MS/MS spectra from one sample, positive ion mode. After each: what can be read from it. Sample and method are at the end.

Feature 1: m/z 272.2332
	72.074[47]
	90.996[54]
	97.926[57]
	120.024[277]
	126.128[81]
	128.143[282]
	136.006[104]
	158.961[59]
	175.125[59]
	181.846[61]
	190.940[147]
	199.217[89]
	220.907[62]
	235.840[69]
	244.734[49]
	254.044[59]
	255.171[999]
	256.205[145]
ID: Low-mass fragments fit 128.143 C8H18N+, 126.128 C8H16N+. No formula scored well. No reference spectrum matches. tR 2837 s.

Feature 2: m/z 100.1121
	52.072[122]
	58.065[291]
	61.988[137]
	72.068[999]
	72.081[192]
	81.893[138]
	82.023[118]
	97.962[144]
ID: Likely formula C6H13N ([M+H]+, ion C6H14N+). Much of the strong signal is not assigned to this ion. tR 2726 s.

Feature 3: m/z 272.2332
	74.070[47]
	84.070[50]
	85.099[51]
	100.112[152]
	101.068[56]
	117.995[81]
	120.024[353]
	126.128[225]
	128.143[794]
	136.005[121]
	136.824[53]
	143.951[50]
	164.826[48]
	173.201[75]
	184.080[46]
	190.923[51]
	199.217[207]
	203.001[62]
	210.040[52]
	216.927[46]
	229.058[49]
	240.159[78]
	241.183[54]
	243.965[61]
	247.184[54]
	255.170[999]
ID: Low-mass fragments fit 173.201 C10H25N2+, 128.143 C8H18N+, 126.128 C8H16N+, 100.112 C6H14N+. No formula scored well. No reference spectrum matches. tR 2765 s.

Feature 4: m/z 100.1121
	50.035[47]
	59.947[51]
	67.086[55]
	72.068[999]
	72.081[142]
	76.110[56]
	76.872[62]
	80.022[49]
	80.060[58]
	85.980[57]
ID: Likely formula C6H13N ([M+H]+, ion C6H14N+). Much of the strong signal is not assigned to this ion. tR 2789 s.

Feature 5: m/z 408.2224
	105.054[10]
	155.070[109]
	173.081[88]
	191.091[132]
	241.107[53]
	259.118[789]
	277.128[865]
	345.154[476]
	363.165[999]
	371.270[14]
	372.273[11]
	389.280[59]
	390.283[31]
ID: Likely formula C18H30O9 ([M+NH4]+, ion C18H34NO9+). tR 2919 s.
Ranked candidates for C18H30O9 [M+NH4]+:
0.18 CCOC(=O)CC(C)OC(=O)CC(C)OC(=O)CC(C)OC(=O)CC(C)O (in silico)
0.82 none of these
Assigned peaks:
363.165 C16H27O9+ (loss of C2H7N)
345.154 C16H25O8+ (loss of C2H9NO)
277.128 C12H21O7+
259.118 C12H19O6+
191.091 C8H15O5+
173.081 C8H13O4+
155.070 C8H11O3+

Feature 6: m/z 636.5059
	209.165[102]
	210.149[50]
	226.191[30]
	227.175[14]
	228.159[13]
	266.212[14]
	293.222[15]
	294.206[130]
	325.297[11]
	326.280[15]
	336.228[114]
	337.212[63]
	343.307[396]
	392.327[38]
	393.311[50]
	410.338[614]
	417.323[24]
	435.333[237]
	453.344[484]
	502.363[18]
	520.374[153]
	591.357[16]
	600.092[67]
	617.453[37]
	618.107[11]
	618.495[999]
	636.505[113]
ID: Mass differences fit H2O to 618.495. No formula scored well. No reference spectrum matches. tR 2891 s.

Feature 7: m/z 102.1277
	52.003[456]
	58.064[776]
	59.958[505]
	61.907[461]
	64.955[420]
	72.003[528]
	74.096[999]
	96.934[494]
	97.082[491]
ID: Likely formula C6H15N ([M+H]+, ion C6H16N+). Much of the strong signal is not assigned to this ion. tR 2851 s.

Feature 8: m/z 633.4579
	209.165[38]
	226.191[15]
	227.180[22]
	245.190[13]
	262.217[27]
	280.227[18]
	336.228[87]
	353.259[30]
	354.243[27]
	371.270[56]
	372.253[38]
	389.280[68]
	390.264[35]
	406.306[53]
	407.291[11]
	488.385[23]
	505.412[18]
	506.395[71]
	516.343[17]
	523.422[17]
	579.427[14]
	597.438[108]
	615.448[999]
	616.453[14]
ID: Tentative composition C35H61N4O6+. tR 2819 s.
Assigned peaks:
615.448 C35H59N4O5+ (loss of H2O)
597.438 C35H57N4O4+ (loss of 2 H2O)
506.395 C29H52N3O4+
406.306 C23H40N3O3+
389.280 C23H37N2O3+
371.270 C23H35N2O2+
336.228 C18H30N3O3+

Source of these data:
Source given for the study: environmental samples
Acquired on: LTQ Orbitrap Velos Pro
Setting: East Elk stream
Treatment: DBNPA biocide
Health: hydraulic fracturing unimpacted
Microcosm type: biotic
Material: stream water
Time: day 7
Dataset: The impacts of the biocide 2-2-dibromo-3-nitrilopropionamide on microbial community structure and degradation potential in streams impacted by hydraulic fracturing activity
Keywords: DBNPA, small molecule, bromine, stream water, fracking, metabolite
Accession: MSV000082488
